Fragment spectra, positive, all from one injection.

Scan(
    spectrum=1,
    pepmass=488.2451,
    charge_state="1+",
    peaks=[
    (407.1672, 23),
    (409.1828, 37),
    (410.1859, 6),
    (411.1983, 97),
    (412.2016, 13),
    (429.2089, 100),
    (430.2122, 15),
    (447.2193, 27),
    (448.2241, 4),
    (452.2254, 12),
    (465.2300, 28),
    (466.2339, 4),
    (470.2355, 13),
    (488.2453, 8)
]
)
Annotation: Neutral losses: H2O to 470.2355, 2 H2O to 452.2254. No formula scored well. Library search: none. tR 740 s. Energy setting: 30.

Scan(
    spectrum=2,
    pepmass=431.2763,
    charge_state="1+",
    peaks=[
    (59.0498, 1, "C3H7O+"),
    (81.0701, 1, "C6H9+"),
    (89.0597, 1),
    (95.0857, 1, "C7H11+"),
    (105.0698, 1, "C8H9+"),
    (237.0754, 1),
    (413.3053, 1),
    (431.2769, 100, "C24H40NaO5+ (precursor)")
]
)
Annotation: Best ion formula, uncertain: C24H40NaO5+. This scan alone may not settle the call. tR 740 s. Energy setting: 30.

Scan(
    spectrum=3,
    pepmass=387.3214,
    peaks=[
    (70.0656, 45, "C4H8N+"),
    (105.0699, 75, "C8H9+"),
    (115.0866, 100, "C5H11N2O+"),
    (116.0706, 13, "C5H10NO2+"),
    (351.3007, 7, "C21H39N2O2+ (loss of 2 H2O)"),
    (369.3112, 20, "C21H41N2O3+ (loss of H2O)"),
    (387.3216, 28, "C21H43N2O4+ (precursor)")
]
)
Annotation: Likely 3-hydroxyhexadecanoyl ornithine, CCCCCCCCCCCCCC(O)CC(=O)NC(CCCN)C(=O)O or a close isomer (C21H42N2O4, [M+H]+). Class: Carboxylic acids and derivatives. tR 740 s. Energy setting: 30.
Candidates for C21H42N2O4 [M+H]+, with the chance of each: 13% 3-hydroxyhexadecanoyl ornithine, CCCCCCCCCCCCCC(O)CC(=O)NC(CCCN)C(=O)O; 87% not listed

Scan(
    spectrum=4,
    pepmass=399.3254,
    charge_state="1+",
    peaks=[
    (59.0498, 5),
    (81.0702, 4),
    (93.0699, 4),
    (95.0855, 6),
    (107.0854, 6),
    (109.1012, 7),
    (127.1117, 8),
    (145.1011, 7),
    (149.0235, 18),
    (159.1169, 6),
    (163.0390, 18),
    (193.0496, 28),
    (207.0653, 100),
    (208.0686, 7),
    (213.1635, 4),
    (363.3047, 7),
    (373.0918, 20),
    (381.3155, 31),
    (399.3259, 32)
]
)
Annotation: Best ion formula, uncertain: C27H43O2+. The spectrum may be mixed. tR 741 s. Energy setting: 30.

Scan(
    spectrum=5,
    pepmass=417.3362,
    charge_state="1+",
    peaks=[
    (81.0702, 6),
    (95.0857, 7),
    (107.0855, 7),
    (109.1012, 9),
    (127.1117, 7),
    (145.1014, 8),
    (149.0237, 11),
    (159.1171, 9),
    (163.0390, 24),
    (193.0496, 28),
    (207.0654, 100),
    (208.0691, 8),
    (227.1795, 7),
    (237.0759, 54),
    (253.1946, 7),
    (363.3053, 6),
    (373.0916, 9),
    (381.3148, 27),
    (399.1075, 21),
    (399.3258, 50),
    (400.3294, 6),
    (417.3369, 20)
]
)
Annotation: Ion formula C27H45O3+; adduct and structure open. Much of the strong signal is not assigned to this ion. The spectrum may be mixed. tR 741 s. Energy setting: 30.

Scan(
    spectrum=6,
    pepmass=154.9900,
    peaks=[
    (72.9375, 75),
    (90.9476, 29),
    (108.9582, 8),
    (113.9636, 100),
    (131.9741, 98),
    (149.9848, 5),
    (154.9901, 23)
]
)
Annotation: Likely inorganic or metal-containing ion. tR 742 s. Energy setting: 30.

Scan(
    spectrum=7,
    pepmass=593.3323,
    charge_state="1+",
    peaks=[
    (124.0755, 14, "C7H10NO+"),
    (180.1016, 100, "C10H14NO2+"),
    (181.1051, 5),
    (303.1700, 53, "C17H23N2O3+"),
    (304.1733, 4),
    (343.1650, 6, "C19H23N2O4+"),
    (344.1722, 5),
    (468.2487, 10, "C26H34N3O5+")
]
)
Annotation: [M+H]+ of C33H44N4O6, probably Urobilinogen, CCC1=C(C)C(Cc2[nH]c(Cc3[nH]c(CC4NC(=O)C(C)=C4CC)c(C)c3CCC(=O)O)c(CCC(=O)O)c2C)NC1=O. Class: Tetrapyrroles and derivatives. tR 743 s. Energy setting: 30.
Candidates for C33H44N4O6 [M+H]+, with the chance of each: 70% Urobilinogen, CCC1=C(C)C(Cc2[nH]c(Cc3[nH]c(CC4NC(=O)C(C)=C4CC)c(C)c3CCC(=O)O)c(CCC(=O)O)c2C)NC1=O; 6% CCC1=C(C)C(Cc2[nH]c(Cc3[nH]c(CC4NC(=O)C(CC)=C4C)c(C)c3CCC(=O)O)c(CCC(=O)O)c2C)NC1=O; 24% not listed

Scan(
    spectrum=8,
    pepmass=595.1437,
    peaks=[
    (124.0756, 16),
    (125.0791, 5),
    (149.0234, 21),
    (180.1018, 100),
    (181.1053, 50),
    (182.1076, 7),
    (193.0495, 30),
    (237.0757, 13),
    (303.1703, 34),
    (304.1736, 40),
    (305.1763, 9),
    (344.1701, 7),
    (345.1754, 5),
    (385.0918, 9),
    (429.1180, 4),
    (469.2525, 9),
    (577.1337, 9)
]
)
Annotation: C30H27O13+; most likely C30H26O13 as [M+H]+. No structure assigned. Much of the strong signal is not assigned to this ion. tR 744 s. Energy setting: 30.

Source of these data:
Acquired on: Thermo Scientific Q Exactive Plus
MassIVE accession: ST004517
